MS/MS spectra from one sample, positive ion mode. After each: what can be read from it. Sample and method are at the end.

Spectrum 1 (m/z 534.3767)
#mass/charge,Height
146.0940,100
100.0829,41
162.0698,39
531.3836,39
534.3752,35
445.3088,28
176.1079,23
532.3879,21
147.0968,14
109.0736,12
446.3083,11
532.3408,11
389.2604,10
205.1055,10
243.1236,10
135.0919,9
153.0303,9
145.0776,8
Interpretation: Low-mass fragments fit 135.0919 C8H11N2+. No formula scored well. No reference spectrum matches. It comes off at 2.5 min.

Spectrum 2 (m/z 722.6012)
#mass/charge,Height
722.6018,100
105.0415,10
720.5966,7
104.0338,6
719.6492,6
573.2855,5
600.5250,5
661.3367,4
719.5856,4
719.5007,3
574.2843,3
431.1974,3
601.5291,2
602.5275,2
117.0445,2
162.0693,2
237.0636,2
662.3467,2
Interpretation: Low-mass fragments fit 117.0445 C7H5N2+, 104.0338 C3H6NO3+. No formula scored well. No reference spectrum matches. It comes off at 7.1 min.

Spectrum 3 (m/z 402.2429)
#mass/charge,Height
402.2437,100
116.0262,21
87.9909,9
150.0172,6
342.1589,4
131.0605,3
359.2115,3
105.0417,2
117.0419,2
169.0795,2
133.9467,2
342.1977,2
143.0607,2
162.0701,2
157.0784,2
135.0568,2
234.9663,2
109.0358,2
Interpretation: Low-mass fragments fit 143.0607 C9H7N2+, 131.0605 C8H7N2+. Ranked ion formulas (unconfirmed): C19H36N3O4S+, score 0.10. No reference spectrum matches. It comes off at 0.8 min.

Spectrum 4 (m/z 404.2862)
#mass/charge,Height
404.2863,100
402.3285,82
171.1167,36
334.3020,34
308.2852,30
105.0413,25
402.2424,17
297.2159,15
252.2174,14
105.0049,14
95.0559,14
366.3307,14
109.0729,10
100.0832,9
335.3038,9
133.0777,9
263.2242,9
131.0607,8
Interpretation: Low-mass fragments fit 171.1167 C13H15+, 131.0607 C8H7N2+. No formula scored well. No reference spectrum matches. It comes off at 4.7 min.

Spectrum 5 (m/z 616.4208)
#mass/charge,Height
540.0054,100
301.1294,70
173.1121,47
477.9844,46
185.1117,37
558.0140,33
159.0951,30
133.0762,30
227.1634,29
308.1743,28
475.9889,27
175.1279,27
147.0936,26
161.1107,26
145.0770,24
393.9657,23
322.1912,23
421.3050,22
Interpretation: Low-mass fragments fit 133.0762 C8H9N2+. No formula scored well. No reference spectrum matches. It comes off at 3.1 min.

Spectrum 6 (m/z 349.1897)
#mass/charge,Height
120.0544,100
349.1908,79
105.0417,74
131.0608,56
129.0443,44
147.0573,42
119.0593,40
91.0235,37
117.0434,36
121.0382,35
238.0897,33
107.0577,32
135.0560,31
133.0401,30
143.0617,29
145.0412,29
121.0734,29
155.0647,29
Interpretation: Low-mass fragments fit 131.0608 C8H7N2+, 129.0443 C8H5N2+. No formula scored well. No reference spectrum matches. It comes off at 0.5 min.

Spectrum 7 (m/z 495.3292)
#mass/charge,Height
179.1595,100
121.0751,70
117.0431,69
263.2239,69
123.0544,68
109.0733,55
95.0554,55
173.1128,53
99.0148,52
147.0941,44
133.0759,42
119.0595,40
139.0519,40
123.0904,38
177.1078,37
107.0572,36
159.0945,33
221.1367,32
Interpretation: Low-mass fragments fit 133.0759 C8H9N2+. No formula scored well. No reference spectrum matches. It comes off at 5.5 min.

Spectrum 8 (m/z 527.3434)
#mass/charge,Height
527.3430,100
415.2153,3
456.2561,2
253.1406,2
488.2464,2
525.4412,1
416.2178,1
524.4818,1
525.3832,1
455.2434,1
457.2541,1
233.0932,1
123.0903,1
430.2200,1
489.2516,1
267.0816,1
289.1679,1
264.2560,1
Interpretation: Ion formula probably C30H47N4O2S+. The call may need more than this one scan. It comes off at 7.3 min.

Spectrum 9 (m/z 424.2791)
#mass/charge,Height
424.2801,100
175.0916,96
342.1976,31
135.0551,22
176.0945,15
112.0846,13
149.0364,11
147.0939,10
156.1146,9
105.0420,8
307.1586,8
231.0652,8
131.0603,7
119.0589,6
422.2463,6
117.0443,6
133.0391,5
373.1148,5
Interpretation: Low-mass fragments fit 131.0603 C8H7N2+, 117.0443 C7H5N2+. No formula scored well. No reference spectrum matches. It comes off at 0.9 min.

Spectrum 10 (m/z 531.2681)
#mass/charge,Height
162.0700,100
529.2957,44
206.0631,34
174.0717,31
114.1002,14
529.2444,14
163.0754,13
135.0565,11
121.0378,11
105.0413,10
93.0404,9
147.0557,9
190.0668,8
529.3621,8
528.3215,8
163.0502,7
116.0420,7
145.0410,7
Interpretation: No formula scored well. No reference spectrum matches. It comes off at 0.4 min.

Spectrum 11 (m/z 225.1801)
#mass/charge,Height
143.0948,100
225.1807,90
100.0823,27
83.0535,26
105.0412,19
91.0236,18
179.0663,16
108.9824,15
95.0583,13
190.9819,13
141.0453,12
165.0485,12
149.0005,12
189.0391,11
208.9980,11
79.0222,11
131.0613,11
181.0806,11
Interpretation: No formula scored well. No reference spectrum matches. It comes off at 0.7 min.

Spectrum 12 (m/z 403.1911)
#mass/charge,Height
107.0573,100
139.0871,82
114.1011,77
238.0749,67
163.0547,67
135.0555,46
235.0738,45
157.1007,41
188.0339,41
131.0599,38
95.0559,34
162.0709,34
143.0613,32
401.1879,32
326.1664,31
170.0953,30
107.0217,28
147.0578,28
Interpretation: Low-mass fragments fit 163.0547 C13H7+, 157.1007 C12H13+, 139.0871 C7H11N2O+, 131.0599 C8H7N2+. No formula scored well. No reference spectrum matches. It comes off at 0.5 min.

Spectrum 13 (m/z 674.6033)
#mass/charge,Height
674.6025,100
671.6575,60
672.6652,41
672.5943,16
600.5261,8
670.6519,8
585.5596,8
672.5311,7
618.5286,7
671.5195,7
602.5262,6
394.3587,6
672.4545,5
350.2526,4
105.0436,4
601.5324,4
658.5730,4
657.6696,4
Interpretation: Reads as inorganic or metal-containing ion. It comes off at 8.6 min.

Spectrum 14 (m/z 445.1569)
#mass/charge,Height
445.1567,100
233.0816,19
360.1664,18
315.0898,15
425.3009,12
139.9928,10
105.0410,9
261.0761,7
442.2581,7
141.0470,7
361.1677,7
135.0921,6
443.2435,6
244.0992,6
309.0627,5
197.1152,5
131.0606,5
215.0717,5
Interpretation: Low-mass fragments fit 135.0921 C8H11N2+, 131.0606 C8H7N2+. No formula scored well. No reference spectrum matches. It comes off at 2.3 min.

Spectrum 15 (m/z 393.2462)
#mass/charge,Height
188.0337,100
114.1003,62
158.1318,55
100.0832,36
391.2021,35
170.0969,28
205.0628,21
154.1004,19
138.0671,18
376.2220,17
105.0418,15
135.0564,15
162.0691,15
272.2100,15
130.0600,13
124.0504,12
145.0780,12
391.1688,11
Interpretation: Low-mass fragments fit 170.0969 C12H12N+, 124.0504 C5H6N3O+. No formula scored well. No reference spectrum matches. It comes off at 0.4 min.

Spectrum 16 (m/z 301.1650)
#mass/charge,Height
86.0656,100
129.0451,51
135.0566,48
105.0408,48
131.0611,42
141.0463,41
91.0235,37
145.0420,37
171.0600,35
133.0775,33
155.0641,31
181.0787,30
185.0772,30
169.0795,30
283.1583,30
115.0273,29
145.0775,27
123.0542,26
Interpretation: Low-mass fragments fit 129.0451 C8H5N2+. No formula scored well. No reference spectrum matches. It comes off at 0.4 min.

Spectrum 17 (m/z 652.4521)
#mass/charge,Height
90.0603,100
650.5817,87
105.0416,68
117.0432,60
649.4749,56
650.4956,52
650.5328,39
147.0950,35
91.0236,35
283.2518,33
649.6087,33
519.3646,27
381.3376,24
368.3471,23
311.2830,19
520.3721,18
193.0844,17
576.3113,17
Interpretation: No formula scored well. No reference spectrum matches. It comes off at 7.3 min.

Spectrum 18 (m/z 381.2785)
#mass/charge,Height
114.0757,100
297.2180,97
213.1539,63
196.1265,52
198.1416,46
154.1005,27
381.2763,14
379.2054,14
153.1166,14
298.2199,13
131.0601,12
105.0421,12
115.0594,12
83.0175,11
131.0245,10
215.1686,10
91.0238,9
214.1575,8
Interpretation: Low-mass fragments fit 131.0601 C8H7N2+. No formula scored well. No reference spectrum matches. It comes off at 0.8 min.

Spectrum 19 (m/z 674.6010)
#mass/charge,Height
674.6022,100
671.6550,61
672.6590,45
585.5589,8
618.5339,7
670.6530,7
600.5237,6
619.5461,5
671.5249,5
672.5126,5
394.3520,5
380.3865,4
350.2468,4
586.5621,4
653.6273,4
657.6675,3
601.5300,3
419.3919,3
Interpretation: Reads as inorganic or metal-containing ion. It comes off at 9.1 min.

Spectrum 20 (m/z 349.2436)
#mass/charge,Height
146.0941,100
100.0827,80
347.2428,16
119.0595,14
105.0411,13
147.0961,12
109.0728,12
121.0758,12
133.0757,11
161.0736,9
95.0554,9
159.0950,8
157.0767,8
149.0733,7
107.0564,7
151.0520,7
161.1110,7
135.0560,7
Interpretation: Low-mass fragments fit 133.0757 C8H9N2+, 121.0758 C7H9N2+. No formula scored well. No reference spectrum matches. It comes off at 1.0 min.

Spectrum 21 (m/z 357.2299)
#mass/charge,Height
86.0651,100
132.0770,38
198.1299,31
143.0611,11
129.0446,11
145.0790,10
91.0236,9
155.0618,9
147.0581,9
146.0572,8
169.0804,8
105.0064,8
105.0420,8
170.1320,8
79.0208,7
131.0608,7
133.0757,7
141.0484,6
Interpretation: Low-mass fragments fit 133.0757 C8H9N2+, 131.0608 C8H7N2+, 129.0446 C8H5N2+. No formula scored well. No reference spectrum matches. It comes off at 0.8 min.

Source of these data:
Source: Moorena bouillonii
Instrument: impact HD
Study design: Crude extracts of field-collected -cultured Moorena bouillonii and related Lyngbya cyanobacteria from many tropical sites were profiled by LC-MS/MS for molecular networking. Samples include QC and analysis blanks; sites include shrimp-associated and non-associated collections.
Shrimp association: nonshrimp
Latitude and longitude as deposited: 13.44 N, 144.64 E
Setting: Guam
Extract: dichloromethane-methanol (2:1)
Material: cyanobacterial biomass
Study: Moorena bouillonii extracts
Tags: Cyanobacterium, Moorena bouillonii
